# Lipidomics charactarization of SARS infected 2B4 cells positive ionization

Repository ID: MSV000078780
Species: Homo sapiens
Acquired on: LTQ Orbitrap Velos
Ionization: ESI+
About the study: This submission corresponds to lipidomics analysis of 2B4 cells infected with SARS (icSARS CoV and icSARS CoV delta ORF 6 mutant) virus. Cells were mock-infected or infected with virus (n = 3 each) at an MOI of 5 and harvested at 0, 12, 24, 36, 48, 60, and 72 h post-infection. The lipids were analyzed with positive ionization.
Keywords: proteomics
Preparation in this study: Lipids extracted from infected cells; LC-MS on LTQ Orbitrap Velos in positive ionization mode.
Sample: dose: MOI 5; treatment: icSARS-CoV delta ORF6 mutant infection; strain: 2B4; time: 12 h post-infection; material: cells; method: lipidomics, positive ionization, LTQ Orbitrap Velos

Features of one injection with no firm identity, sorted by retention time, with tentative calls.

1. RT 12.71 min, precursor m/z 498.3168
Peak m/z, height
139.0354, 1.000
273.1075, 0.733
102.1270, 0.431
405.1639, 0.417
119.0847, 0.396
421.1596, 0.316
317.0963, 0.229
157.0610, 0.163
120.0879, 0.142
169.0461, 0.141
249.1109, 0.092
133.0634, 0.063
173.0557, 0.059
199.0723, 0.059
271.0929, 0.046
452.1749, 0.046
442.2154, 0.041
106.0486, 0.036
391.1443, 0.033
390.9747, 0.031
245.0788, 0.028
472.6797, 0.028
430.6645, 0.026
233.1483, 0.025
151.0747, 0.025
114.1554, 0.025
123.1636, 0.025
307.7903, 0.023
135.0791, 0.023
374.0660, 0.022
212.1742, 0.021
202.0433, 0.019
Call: By mass alone: 119.0847 C9H11+, 102.1270 C6H16N+. No confident formula. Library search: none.

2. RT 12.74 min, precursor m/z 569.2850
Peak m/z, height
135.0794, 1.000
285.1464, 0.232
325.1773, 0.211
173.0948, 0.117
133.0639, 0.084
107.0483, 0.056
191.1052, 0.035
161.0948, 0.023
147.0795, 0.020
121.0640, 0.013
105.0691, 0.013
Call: [M+H]+ of C36H40O6; a weak lead is CC(C)(c1ccc(O)cc1)c1ccc(OCC(O)COc2ccc(C(C)(C)c3ccc(OCC4CO4)cc3)cc2)cc1 or something close to it. Likely class: Benzene and substituted derivatives.
Candidates for C36H40O6 [M+H]+, with the chance of each: 0.30 CC1(C)c2ccc(cc2)OCC(O)COc2ccc(cc2)C(C)(C)c2ccc(cc2)OCC(O)COc2ccc1cc2 | 0.25 CC(C)(c1ccc(O)cc1)c1ccc(OCC(O)COc2ccc(C(C)(C)c3ccc(OCC4CO4)cc3)cc2)cc1 | 0.45 not listed

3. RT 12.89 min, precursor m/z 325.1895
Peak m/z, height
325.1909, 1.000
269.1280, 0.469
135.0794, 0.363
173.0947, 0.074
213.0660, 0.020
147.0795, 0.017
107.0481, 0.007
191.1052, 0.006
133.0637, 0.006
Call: Mass differences fit C4H8 to 269.1280. By mass alone: 135.0794 C9H11O+. Formula candidates: C18H30O3P+ 0.20. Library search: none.

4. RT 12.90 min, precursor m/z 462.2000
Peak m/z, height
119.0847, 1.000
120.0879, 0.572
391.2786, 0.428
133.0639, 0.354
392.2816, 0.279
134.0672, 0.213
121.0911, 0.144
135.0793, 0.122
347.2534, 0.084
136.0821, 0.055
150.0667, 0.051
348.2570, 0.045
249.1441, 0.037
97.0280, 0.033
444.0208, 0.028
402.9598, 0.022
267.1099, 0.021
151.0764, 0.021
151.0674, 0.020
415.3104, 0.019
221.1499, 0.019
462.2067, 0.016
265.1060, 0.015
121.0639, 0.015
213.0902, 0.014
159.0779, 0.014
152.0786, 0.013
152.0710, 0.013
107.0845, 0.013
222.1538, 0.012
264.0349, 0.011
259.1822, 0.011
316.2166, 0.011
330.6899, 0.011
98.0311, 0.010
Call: Best ion formula, uncertain: C26H28N3O5+. This scan alone may not settle the call.

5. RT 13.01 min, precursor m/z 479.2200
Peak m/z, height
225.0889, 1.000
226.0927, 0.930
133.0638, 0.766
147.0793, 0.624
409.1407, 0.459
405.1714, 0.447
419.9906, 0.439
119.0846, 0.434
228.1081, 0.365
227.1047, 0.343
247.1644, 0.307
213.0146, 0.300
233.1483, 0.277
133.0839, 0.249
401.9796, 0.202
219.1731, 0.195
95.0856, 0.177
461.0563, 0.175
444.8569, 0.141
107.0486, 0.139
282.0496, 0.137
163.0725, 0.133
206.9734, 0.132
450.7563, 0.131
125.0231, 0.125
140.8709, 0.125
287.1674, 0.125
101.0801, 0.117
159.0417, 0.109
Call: By mass alone: 125.0231 C6H5O3+, 119.0846 C9H11+, 107.0486 C7H7O+, 95.0856 C7H11+. Formula candidates: C20H35N2O11+ 0.17. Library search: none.

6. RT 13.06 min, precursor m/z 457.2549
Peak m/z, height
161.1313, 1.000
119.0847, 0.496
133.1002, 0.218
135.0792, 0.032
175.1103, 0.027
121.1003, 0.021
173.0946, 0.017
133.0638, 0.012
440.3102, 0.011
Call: Best ion formula, uncertain: C27H37O6+. This scan alone may not settle the call.

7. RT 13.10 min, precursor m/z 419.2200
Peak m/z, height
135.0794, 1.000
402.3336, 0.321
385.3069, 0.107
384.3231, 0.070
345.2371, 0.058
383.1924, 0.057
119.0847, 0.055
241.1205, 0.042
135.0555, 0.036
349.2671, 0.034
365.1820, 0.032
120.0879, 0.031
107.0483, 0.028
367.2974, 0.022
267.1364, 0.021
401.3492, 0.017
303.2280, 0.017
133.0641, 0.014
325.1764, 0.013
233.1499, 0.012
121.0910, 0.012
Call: By mass alone: 135.0794 C9H11O+, 119.0847 C9H11+. No confident formula. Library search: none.

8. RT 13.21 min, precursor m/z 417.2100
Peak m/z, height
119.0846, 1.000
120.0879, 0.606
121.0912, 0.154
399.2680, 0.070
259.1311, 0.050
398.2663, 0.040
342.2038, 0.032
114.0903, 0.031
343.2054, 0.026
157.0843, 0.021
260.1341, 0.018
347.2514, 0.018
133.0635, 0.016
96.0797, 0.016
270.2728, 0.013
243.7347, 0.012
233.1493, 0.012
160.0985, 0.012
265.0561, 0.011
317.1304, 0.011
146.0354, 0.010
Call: By mass alone: 119.0846 C9H11+. Formula candidates: C21H29N4O5+ 0.13. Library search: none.

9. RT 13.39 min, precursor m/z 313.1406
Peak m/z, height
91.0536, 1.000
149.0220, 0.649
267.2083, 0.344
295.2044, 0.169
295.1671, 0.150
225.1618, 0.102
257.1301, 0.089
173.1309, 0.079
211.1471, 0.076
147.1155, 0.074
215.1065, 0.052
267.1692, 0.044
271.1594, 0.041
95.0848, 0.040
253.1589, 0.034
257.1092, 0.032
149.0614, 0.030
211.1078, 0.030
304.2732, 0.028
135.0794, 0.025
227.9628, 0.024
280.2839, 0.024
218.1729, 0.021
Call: [M+H]+ of C19H20O4; probably Benzyl butyl phthalate, CCCCOC(=O)c1ccccc1C(=O)OCc1ccccc1 or a near isomer.
Candidates for C19H20O4 [M+H]+, with the chance of each: 0.71 Benzyl butyl phthalate, CCCCOC(=O)c1ccccc1C(=O)OCc1ccccc1 | 0.29 not listed

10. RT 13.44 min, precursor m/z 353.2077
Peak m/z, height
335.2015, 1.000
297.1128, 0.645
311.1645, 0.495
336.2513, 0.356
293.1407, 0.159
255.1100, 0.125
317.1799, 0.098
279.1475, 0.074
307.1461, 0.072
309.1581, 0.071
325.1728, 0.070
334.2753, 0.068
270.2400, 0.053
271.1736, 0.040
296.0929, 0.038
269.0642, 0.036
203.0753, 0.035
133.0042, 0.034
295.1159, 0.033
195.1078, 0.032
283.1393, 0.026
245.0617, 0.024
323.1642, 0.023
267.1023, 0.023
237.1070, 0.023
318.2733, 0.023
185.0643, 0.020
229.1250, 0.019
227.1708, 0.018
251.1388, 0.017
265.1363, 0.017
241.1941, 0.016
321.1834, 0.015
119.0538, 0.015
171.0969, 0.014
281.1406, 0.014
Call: Best ion formula, uncertain: C23H29O3+. This scan alone may not settle the call.

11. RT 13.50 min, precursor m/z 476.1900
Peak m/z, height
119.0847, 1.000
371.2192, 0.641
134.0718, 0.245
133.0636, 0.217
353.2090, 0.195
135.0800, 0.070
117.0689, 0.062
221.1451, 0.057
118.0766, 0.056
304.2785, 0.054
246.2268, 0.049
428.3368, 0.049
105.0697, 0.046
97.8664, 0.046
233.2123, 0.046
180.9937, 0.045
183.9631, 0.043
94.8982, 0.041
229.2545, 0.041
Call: By mass alone: 135.0800 C9H11O+, 119.0847 C9H11+, 117.0689 C9H9+. Formula candidates: C19H37NNaO7P2+ 0.62; C23H31N3O6P+ 0.37. If right, neutral C19H37NO7P2, [M+Na]+. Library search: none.

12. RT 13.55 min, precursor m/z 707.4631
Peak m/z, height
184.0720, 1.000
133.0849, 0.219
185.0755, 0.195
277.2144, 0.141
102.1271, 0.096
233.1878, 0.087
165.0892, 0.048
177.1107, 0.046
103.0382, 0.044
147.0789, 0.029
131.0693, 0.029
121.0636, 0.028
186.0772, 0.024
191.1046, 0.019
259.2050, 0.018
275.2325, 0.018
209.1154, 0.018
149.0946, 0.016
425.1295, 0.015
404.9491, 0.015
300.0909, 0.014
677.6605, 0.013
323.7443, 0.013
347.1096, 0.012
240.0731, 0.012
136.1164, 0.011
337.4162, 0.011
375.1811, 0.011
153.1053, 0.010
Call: By mass alone: 133.0849 C6H13O3+, 102.1271 C6H16N+. No confident formula. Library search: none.

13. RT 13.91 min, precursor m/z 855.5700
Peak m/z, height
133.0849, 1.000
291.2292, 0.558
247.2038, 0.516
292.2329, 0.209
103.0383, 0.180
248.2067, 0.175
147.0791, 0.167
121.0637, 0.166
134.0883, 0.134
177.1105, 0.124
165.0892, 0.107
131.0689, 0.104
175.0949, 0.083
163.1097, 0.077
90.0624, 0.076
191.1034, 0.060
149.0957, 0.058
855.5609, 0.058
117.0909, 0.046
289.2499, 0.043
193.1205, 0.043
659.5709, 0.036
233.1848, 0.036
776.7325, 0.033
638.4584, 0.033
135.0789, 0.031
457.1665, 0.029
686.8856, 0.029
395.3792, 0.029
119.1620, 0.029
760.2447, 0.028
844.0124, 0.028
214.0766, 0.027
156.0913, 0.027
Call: By mass alone: 149.0957 C10H13O+, 133.0849 C6H13O3+, 103.0383 C4H7O3+. No confident formula. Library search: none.

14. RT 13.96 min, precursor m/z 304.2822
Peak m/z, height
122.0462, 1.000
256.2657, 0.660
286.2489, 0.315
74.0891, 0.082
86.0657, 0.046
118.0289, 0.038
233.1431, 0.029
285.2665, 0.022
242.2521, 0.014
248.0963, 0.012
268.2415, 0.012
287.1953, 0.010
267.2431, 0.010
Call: Best ion formula, uncertain: C17H38NO3+. This scan alone may not settle the call.

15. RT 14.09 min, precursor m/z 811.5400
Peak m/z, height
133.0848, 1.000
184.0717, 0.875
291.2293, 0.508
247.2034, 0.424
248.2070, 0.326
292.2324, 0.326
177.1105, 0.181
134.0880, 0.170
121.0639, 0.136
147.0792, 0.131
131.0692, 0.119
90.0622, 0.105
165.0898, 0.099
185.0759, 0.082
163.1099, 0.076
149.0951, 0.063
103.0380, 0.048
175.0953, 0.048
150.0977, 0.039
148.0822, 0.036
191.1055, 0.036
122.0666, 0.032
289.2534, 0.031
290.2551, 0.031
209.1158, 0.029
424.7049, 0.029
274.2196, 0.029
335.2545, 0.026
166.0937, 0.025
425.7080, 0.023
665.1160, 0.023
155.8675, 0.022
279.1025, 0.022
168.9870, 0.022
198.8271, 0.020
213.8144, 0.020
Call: By mass alone: 149.0951 C10H13O+, 131.0692 C6H11O3+, 121.0639 C8H9O+. No confident formula. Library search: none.

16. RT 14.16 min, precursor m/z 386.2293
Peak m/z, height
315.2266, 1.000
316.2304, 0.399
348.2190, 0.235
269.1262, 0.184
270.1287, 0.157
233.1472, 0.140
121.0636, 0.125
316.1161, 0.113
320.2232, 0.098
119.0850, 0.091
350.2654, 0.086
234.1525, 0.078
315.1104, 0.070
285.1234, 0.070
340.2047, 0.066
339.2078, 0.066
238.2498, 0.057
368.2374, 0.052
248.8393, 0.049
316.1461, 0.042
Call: Best ion formula, uncertain: C23H32NO4+. This scan alone may not settle the call.
